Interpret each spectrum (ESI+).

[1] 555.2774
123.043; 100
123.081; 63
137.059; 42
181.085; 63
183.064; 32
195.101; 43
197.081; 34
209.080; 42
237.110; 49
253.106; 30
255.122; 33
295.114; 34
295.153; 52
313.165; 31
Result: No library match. Candidate ion formulas, none certain: C26H44NaO11+, score 0.10. RT = 549 s

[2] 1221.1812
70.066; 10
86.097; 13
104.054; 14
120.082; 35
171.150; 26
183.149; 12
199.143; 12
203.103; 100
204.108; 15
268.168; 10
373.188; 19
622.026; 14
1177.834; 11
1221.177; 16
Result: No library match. No confident formula. Low-mass fragments fit 86.097 C5H12N+, 70.066 C4H8N+. RT = 331 s

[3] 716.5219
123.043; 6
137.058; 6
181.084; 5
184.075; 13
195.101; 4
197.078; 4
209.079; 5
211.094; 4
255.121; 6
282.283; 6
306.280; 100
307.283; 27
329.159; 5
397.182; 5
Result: Likely formula C39H74NO8P ([M+H]+, ion C39H75NO8P+). Class: Glycerophospholipids. A better scan would help confirm this. Confidence 0.88. RT = 535 s.
Peaks: 184.075 C5H15NO4P+; 282.283 C18H36NO+; 306.280 C20H36NO+

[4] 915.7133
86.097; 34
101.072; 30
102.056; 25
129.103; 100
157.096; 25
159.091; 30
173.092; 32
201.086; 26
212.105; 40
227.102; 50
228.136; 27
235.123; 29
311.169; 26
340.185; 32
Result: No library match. No confident formula. Low-mass fragments fit 102.056 C4H8NO2+, 101.072 C4H9N2O+, 86.097 C5H12N+. Often a marker: 86.097 (leucine or isoleucine immonium); isomers are possible. RT = 282 s

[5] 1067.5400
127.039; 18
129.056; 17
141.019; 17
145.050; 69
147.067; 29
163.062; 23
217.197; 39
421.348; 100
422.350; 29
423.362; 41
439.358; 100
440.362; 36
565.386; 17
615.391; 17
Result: Ion formula probably C54H83O21+. Confidence 0.55. RT = 362 s.
Peaks: 127.039 C6H7O3+; 129.056 C6H9O3+; 141.019 C6H5O4+; 145.050 C6H9O4+; 147.067 C6H11O4+; 163.062 C6H11O5+; 217.197 C16H25+; 421.348 C30H45O+; 423.362 C30H47O+; 439.358 C30H47O2+; 615.391 C36H55O8+

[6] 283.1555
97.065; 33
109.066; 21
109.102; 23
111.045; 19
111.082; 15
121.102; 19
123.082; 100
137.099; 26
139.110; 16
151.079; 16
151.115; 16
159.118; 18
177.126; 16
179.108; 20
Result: [M+H]+ of C15H22O5; best candidate, uncertain: artemisinin, CC1CCC2C(C)C(=O)OC3OC4(C)CCC1C32OO4. Confidence 0.70. RT = 625 s.
Structure candidates for C15H22O5 [M+H]+, most likely first: artemisinin, CC1CCC2C(C)C(=O)OC3OC4(C)CCC1C32OO4 (0.70); CC1CCC2CC(=O)OC3(C)OC4(C)CCC1C23OO4 (0.05); CC1CCC23OOC(C)(O2)C2OC3(C1)C(C)C(=O)C2C (0.04); CC1COC2OC3(C)CCC4C(C)C(=O)CC1C24OO3 (0.03); something else (0.18)
Peaks: 97.065 C6H9O+; 109.066 C7H9O+; 109.102 C8H13+; 111.045 C6H7O2+; 111.082 C7H11O+; 121.102 C9H13+; 137.099 C9H13O+; 151.115 C10H15O+; 159.118 C12H15+

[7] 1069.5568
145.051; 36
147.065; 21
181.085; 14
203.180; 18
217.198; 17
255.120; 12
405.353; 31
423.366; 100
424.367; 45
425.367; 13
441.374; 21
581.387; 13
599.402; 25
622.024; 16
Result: [M+H]+ of C54H84O21; probably Soyasaponin bg, CC1=C(O)C(=O)CC(OC2CC(C)(C)CC3C4=CCC5C6(C)CCC(OC7OC(C(=O)O)C(O)C(O)C7OC7OC(CO)C(O)C(O)C7OC7OC(C)C(O)C(O)C7O)C(C)(CO)C6CCC5(C)C4(C)CCC23C)O1 or a near isomer. Class: Prenol lipids. Confidence 0.85. RT = 358 s.
Structure candidates for C54H84O21 [M+H]+, most likely first: Soyasaponin bg, CC1=C(O)C(=O)CC(OC2CC(C)(C)CC3C4=CCC5C6(C)CCC(OC7OC(C(=O)O)C(O)C(O)C7OC7OC(CO)C(O)C(O)C7OC7OC(C)C(O)C(O)C7O)C(C)(CO)C6CCC5(C)C4(C)CCC23C)O1 (0.85); something else (0.15)
Peaks: 145.051 C6H9O4+; 147.065 C6H11O4+; 203.180 C15H23+; 217.198 C16H25+; 405.353 C30H45+; 423.366 C30H47O+; 441.374 C30H49O2+

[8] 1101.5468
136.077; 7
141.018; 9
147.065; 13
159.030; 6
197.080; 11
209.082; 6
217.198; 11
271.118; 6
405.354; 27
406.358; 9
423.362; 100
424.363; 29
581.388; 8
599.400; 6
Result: Ion formula probably C54H85O23+. Confidence 0.84. RT = 337 s.
Peaks: 141.018 C6H5O4+; 147.065 C6H11O4+; 159.030 C6H7O5+; 217.198 C16H25+; 271.118 C13H19O6+; 405.354 C30H45+; 423.362 C30H47O+

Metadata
Source given for the study: food metagenome
MS platform: maXis
Study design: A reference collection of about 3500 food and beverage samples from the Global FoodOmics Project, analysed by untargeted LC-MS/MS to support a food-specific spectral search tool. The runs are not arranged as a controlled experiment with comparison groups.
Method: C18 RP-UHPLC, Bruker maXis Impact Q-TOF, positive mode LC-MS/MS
Extract: ethanol
Material: food and beverage
Project: Global Foodomics dataset 3500
